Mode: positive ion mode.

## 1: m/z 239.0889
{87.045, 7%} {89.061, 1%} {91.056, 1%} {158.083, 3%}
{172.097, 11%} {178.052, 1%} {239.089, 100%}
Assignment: Ion formula probably C10H16NaO5+. This ion alone may not settle the call. Eluted at 146 s.

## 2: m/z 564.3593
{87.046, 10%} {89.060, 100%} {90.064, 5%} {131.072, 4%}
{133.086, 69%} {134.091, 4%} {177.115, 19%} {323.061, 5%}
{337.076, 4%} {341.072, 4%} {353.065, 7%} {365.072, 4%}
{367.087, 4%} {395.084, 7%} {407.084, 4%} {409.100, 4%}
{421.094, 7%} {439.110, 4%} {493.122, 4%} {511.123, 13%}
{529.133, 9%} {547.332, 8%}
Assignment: Likely dodecaethylene glycol, OCCOCCOCCOCCOCCOCCOCCOCCOCCOCCOCCOCCO (C24H50O13, [M+NH4]+). This scan alone may not settle the call. Confidence 0.77. Eluted at 146 s.
Fragment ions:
- m/z 547.332 C24H51O13+ (loss of NH3)
- m/z 177.115 C11H15NO+•
- m/z 133.086 C6H13O3+ (piece *CCOCCOCCO)
- m/z 89.060 C4H9O2+ (piece *CCOCCO)
Candidates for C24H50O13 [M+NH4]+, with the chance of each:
- dodecaethylene glycol, OCCOCCOCCOCCOCCOCCOCCOCCOCCOCCOCCOCCO: 0.77
- COC(COCCOCCOCCOCCOCCOCCOCCOCCOCCOCCO)OC: 0.07
- OCCOCCOCCOCCOCCOCCCCOCCOCCOCCOCCOCCOO: 0.05
- not listed: 0.11

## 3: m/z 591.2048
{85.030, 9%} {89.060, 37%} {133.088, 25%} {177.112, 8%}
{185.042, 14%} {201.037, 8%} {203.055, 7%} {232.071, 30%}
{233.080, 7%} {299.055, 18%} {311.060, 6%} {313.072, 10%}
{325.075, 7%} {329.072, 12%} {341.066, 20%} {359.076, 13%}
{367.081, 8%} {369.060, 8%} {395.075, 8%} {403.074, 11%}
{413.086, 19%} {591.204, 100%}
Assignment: [M+Na]+ of C27H36O13; a weak lead is Guaiacylglycerol beta-sinapyl ether 7-O-glucoside, COc1cc(C(OC2OC(CO)C(O)C(O)C2O)C(CO)Oc2c(OC)cc(C=CCO)cc2OC)ccc1O or something close to it. Confidence 0.50. Eluted at 147 s.
Fragment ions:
- m/z 591.204 C27H36NaO13+ (precursor)
- m/z 413.086 C19H18NaO9+ (loss of C8H18O4)
- m/z 369.060 C17H14NaO8+
- m/z 359.076 C18H15O8+
- m/z 329.072 C10H17O12+
- m/z 325.075 C9H18NaO11+
- m/z 313.072 C17H13O6+
- m/z 311.060 C8H16NaO11+
- m/z 299.055 C16H11O6+
- m/z 233.080 C11H14NaO4+
- m/z 232.071 C11H13NaO4+•
- m/z 203.055 C8H11O6+
- m/z 201.037 C6H10NaO6+
- m/z 185.042 C6H10NaO5+
- m/z 177.112 C8H17O4+
- m/z 89.060 C4H9O2+
Candidates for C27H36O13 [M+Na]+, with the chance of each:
- Citrusin B, COc1cc(C(O)C(CO)Oc2c(OC)cc(C=CCO)cc2OC)ccc1OC1OC(CO)C(O)C(O)C1O: 0.06
- Guaiacylglycerol beta-sinapyl ether 7-O-glucoside, COc1cc(C(OC2OC(CO)C(O)C(O)C2O)C(CO)Oc2c(OC)cc(C=CCO)cc2OC)ccc1O: 0.06
- COc1cc(C(O)C(COC2OC(CO)C(O)C(O)C2O)Oc2c(OC)cc(C=CCO)cc2OC)ccc1O: 0.04
- not listed: 0.84

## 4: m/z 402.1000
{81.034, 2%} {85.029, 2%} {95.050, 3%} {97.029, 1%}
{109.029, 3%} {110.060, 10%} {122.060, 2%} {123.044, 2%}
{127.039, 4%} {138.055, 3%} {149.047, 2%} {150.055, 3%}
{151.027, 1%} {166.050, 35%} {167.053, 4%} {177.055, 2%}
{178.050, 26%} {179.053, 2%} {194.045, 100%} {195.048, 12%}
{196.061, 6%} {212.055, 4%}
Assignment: Formula candidates: C20H20NO6S+, score 0.69. The first would be C20H19NO6S as [M+H]+. If C20H20NO6S+: main product ions: 196.061 C9H10NO4+, 194.045 C9H8NO4+, 178.050 C9H8NO3+, 166.050 C8H8NO3+, 110.060 C6H8NO+. Eluted at 148 s.

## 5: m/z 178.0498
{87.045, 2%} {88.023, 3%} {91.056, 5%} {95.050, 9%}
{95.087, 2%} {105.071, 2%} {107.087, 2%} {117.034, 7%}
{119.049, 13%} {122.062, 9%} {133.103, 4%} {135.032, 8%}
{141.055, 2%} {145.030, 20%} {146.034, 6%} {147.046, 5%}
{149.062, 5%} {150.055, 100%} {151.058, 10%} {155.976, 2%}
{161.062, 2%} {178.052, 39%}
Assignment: Ion C9H8NO3+, likely [M+H]+ of C9H7NO3; structure open. This scan alone may not settle the call. Confidence 0.81. Eluted at 149 s.
Fragment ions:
- m/z 150.055 C8H8NO2+ (loss of CO)
- m/z 119.049 C8H7O+ (loss of CHNO2)
- m/z 117.034 C8H5O+ (loss of CH3NO2)
- m/z 95.050 C6H7O+ (loss of C3HNO2)

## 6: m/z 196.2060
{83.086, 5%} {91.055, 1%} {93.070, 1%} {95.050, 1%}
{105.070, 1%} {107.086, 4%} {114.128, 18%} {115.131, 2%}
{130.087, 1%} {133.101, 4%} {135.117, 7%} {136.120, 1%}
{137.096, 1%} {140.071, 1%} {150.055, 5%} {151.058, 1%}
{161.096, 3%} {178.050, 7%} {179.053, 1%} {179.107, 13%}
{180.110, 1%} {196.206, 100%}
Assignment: Tentatively N,N-Dicyclohexylmethylamine, CN(C1CCCCC1)C1CCCCC1 (C13H25N, [M+H]+). Eluted at 150 s.

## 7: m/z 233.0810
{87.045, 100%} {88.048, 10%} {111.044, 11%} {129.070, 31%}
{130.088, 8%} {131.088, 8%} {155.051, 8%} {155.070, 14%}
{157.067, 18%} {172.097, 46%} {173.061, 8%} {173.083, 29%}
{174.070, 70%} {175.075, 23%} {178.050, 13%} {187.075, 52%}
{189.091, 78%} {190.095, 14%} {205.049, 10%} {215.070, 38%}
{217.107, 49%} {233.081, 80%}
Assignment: Ion C13H13O4+, likely [M+H]+ of C13H12O4; structure open. Confidence 0.78. Eluted at 150 s.
Fragment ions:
- m/z 233.081 C13H13O4+ (precursor)
- m/z 215.070 C13H11O3+ (loss of H2O)
- m/z 205.049 C11H9O4+ (loss of C2H4)
- m/z 189.091 C12H13O2+ (loss of CO2)
- m/z 187.075 C12H11O2+ (loss of CH2O2)
- m/z 129.070 C10H9+ (loss of C3H4O4)
- m/z 111.044 C6H7O2+ (loss of C7H6O2)
- m/z 87.045 C4H7O2+ (loss of C9H6O2)

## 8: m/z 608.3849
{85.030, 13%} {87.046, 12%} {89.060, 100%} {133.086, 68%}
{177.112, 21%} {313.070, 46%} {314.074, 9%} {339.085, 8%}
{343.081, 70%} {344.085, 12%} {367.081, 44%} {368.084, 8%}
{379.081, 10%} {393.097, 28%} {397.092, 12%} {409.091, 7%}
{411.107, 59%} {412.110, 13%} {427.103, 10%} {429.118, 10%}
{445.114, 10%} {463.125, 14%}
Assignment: Likely HO-PEG13-OH, OCCOCCOCCOCCOCCOCCOCCOCCOCCOCCOCCOCCOCCO (C26H54O14, [M+NH4]+). Much of the strong signal is not assigned to this ion. Eluted at 150 s.

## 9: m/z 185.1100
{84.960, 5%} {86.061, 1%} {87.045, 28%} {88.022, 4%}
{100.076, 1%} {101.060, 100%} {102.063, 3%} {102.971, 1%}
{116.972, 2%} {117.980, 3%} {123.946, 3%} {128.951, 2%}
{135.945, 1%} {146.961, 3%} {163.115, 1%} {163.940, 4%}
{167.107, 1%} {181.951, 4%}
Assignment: Unassigned. Eluted at 152 s.

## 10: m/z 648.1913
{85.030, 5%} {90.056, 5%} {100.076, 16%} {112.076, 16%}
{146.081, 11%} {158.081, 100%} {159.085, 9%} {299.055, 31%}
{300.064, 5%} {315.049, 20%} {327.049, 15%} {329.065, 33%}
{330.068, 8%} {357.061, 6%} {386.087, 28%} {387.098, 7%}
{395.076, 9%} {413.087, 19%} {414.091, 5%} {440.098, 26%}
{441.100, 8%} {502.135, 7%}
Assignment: Fragments with one fitting formula: 146.081 C6H12NO3+, 112.076 C6H10NO+, 100.076 C5H10NO+. Eluted at 154 s.

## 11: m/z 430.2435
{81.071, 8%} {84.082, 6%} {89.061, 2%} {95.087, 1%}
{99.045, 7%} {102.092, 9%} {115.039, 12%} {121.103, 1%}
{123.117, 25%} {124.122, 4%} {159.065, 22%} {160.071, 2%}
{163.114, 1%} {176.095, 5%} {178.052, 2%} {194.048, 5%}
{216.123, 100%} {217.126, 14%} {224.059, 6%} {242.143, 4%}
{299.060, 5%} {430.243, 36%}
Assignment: Likely COC(=O)CCC(=O)OCCN1C(C)(C)CC(OC(=O)CCC(=O)OC)CC1(C)C (C21H35NO8, [M+H]+). Class: Carboxylic acids and derivatives. Confidence 0.77. Eluted at 158 s.
Fragment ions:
- m/z 430.243 C21H36NO8+ (precursor)
- m/z 216.123 C10H18NO4+
- m/z 159.065 C7H11O4+ (piece *CCOC(=O)CCC(=O)OC)
- m/z 123.117 C9H15+
- m/z 115.039 C5H7O3+ (piece *C(=O)CCC(=O)OC)
- m/z 102.092 C5H12NO+
- m/z 99.045 C5H7O2+
- m/z 81.071 C6H9+
Candidates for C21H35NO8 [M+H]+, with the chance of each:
- COC(=O)CCC(=O)OCCN1C(C)(C)CC(OC(=O)CCC(=O)OC)CC1(C)C: 0.77
- not listed: 0.23

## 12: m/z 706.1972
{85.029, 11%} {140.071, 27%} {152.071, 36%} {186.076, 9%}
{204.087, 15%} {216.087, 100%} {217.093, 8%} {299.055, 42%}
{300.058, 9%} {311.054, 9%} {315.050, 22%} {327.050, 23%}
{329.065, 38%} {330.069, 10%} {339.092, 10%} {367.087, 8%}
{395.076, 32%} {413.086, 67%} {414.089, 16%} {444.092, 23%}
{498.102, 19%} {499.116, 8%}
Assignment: Ion formula probably C32H36NO17+. Confidence 0.56. Eluted at 161 s.
Fragment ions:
- m/z 444.092 C21H18NO10+
- m/z 413.086 C21H17O9+
- m/z 395.076 C21H15O8+
- m/z 367.087 C13H19O12+
- m/z 339.092 C12H19O11+
- m/z 329.065 C17H13O7+
- m/z 327.050 C17H11O7+
- m/z 315.050 C16H11O7+
- m/z 311.054 C17H11O6+
- m/z 299.055 C16H11O6+
- m/z 216.087 C9H14NO5+
- m/z 204.087 C8H14NO5+
- m/z 186.076 C8H12NO4+
- m/z 152.071 C8H10NO2+
- m/z 140.071 C7H10NO2+
- m/z 85.029 C4H5O2+

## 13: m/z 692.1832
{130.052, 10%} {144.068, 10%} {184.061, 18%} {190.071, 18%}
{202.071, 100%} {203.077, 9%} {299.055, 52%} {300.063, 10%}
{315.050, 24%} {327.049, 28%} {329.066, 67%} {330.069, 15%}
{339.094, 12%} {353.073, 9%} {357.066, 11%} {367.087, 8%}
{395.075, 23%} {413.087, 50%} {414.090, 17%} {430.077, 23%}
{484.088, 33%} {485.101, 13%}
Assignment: Ion formula probably C31H34NO17+. Confidence 0.81. Eluted at 161 s.
Fragment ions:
- m/z 485.101 C16H23NO16+•
- m/z 484.088 C23H18NO11+
- m/z 430.077 C20H16NO10+
- m/z 413.087 C21H17O9+
- m/z 395.075 C21H15O8+
- m/z 367.087 C13H19O12+
- m/z 357.066 C11H17O13+
- m/z 353.073 C12H17O12+
- m/z 339.094 C12H19O11+
- m/z 329.066 C17H13O7+
- m/z 315.050 C16H11O7+
- m/z 299.055 C16H11O6+
- m/z 202.071 C8H12NO5+
- m/z 190.071 C7H12NO5+
- m/z 184.061 C8H10NO4+

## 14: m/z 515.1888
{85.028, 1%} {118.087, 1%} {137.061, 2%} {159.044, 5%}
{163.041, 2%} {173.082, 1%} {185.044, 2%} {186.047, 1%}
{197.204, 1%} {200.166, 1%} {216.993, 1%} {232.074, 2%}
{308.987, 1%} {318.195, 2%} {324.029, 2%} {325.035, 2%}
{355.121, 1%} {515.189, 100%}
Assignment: Ion formula probably C25H32NaO10+. This scan alone may not settle the call. Eluted at 161 s.

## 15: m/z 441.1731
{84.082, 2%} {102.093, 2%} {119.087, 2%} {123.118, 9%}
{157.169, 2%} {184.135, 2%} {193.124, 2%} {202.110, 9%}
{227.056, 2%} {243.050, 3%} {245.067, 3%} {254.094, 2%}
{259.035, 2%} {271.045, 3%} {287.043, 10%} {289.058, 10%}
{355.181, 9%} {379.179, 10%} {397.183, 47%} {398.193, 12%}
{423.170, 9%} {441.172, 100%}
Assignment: The ion is C19H30NaO10+. This scan alone may not settle the call. Eluted at 162 s.

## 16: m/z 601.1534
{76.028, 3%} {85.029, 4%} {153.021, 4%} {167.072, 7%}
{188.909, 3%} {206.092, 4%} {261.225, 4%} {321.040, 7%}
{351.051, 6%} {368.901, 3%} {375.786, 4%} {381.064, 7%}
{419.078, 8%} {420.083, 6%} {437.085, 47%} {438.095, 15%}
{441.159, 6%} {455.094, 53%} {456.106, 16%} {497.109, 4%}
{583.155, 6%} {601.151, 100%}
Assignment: Ion C27H30NaO14+, likely [M+Na]+ of C27H30O14; structure open. Class: Flavonoids. Confidence 0.95. Eluted at 162 s.
Fragment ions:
- m/z 601.151 C27H30NaO14+ (precursor)
- m/z 497.109 C25H21O11+ (loss of C2H9NaO3)
- m/z 456.106 C23H20O10+•
- m/z 455.094 C21H20NaO10+ (loss of C6H10O4)
- m/z 437.085 C21H18NaO9+ (loss of C6H12O5)
- m/z 420.083 C21H17NaO8+•
- m/z 381.064 C11H18NaO13+
- m/z 351.051 C19H11O7+
- m/z 85.029 C4H5O2+
Candidates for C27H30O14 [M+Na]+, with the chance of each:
- CC1OC(OC2C(c3c(O)cc4oc(-c5ccc(O)c(O)c5)cc(=O)c4c3O)OC(C)C(O)C2O)C(O)C(O)C1O: 0.16
- not listed: 0.84

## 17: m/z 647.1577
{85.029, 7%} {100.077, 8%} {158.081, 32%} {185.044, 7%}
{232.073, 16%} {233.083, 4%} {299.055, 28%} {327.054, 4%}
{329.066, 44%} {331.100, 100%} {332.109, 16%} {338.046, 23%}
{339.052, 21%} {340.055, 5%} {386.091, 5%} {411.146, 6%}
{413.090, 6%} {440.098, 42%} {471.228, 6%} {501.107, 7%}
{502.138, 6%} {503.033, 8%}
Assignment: [M+Na]+ of C28H32O16; probably isorhamnetin-3-O-rutinoside, COc1cc(-c2oc3cc(O)cc(O)c3c(=O)c2OC2OC(COC3OC(C)C(O)C(O)C3O)C(O)C(O)C2O)ccc1O or a near isomer. Class: Flavonoids. Confidence 0.81. Eluted at 163 s.
Fragment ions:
- m/z 413.090 C12H22NaO14+
- m/z 411.146 C23H23O7+
- m/z 339.052 C18H11O7+
- m/z 331.100 C12H20NaO9+
- m/z 329.066 C17H13O7+
- m/z 327.054 C8H16NaO12+
- m/z 299.055 C16H11O6+
- m/z 232.073 C13H12O4+•
- m/z 85.029 C4H5O2+

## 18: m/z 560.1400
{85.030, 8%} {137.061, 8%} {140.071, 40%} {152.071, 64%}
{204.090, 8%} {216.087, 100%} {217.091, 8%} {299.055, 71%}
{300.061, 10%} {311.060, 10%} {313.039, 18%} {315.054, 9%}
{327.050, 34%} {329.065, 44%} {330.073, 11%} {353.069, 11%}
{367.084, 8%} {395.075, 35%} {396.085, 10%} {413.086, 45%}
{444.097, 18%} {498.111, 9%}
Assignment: Ion formula probably C26H26NO13+. Confidence 0.56. Eluted at 164 s.
Fragment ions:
- m/z 413.086 C21H17O9+ (loss of C5H9NO4)
- m/z 396.085 C21H16O8+•
- m/z 367.084 C20H15O7+ (loss of C6H11NO6)
- m/z 330.073 C17H14O7+•
- m/z 327.050 C17H11O7+
- m/z 299.055 C16H11O6+
- m/z 216.087 C9H14NO5+
- m/z 152.071 C8H10NO2+
- m/z 140.071 C7H10NO2+
- m/z 85.030 C4H5O2+

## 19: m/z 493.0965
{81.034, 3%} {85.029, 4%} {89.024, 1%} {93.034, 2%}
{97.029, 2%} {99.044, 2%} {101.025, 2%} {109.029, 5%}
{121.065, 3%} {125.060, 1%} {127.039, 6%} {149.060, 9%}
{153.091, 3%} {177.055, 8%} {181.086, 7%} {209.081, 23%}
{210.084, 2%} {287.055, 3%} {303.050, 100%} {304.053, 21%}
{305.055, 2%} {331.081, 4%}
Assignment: Ion C22H21O13+, likely [M+H]+ of C22H20O13; structure open. Confidence 0.81. Eluted at 165 s.
Fragment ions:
- m/z 303.050 C15H11O7+ (loss of C7H10O6)
- m/z 209.081 C11H13O4+
- m/z 181.086 C10H13O3+
- m/z 177.055 C10H9O3+
- m/z 149.060 C9H9O2+
- m/z 127.039 C6H7O3+
- m/z 109.029 C6H5O2+
- m/z 85.029 C4H5O2+
Candidates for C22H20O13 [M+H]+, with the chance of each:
- O=COCC1OC(Oc2c(-c3ccc(O)c(O)c3)oc3cc(O)cc(O)c3c2=O)C(O)C(O)C1O (in silico): 0.06
- O=CC1(Oc2c(-c3ccc(O)c(O)c3)oc3cc(O)cc(O)c3c2=O)OC(CO)C(O)C(O)C1O: 0.04
- not listed: 0.90

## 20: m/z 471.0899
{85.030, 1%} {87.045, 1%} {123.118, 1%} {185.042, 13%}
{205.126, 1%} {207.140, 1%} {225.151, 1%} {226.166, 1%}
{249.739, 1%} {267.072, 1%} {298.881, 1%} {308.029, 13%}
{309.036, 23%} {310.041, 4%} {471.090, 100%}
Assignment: [M+Na]+ of C21H20O11; probably Kaempferol-3-O-glucoside, O=c1c(OC2OC(CO)C(O)C(O)C2O)c(-c2ccc(O)cc2)oc2cc(O)cc(O)c12 or a near isomer. Class: Flavonoids. Confidence 0.82. Eluted at 166 s.
Fragment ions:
- m/z 471.090 C21H20NaO11+ (precursor)
- m/z 309.036 C15H10NaO6+ (loss of C6H10O5)
- m/z 308.029 C15H9NaO6+•
- m/z 185.042 C6H10NaO5+
Candidates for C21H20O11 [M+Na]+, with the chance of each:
- Kaempferol-3-O-glucoside, O=c1c(OC2OC(CO)C(O)C(O)C2O)c(-c2ccc(O)cc2)oc2cc(O)cc(O)c12: 0.82
- kaempferol 3-O-glucofuranoside, O=c1c(OC2OC(C(O)CO)C(O)C2O)c(-c2ccc(O)cc2)oc2cc(O)cc(O)c12: 0.04
- not listed: 0.14

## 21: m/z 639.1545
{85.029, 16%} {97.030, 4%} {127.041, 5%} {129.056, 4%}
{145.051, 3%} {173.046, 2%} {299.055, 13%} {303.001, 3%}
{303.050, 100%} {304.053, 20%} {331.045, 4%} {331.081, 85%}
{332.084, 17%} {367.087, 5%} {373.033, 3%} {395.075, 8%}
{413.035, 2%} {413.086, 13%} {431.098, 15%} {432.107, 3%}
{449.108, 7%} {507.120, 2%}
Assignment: Ion C28H31O17+, likely [M+H]+ of C28H30O17; structure open. Class: Flavonoids. This scan alone may not settle the call. Confidence 0.89. Eluted at 166 s.
Fragment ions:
- m/z 449.108 C21H21O11+ (loss of C7H10O6)
- m/z 431.098 C21H19O10+
- m/z 413.086 C21H17O9+
- m/z 367.087 C13H19O12+
- m/z 331.081 C17H15O7+
- m/z 331.045 C16H11O8+
- m/z 303.050 C15H11O7+
- m/z 299.055 C16H11O6+
- m/z 85.029 C4H5O2+

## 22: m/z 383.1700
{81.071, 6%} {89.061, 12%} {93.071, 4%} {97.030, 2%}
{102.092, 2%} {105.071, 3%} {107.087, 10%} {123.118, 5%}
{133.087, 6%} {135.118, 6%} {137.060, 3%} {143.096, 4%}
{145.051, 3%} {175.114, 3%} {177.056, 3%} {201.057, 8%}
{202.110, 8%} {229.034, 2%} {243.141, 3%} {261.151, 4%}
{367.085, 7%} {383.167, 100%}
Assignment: Fragments with one fitting formula: 145.051 C7H5N4+, 137.060 C8H9O2+, 135.118 C10H15+, 133.087 C6H13O3+, 102.092 C5H12NO+. Eluted at 166 s.

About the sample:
Organism or sample type: Zea mays
Mass spectrometer: Q-Exactive
Study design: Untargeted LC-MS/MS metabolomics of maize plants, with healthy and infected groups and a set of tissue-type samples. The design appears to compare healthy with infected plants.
Method: Q-Exactive LC-MS/MS
Health: infected
Data set: 3D-Maize I
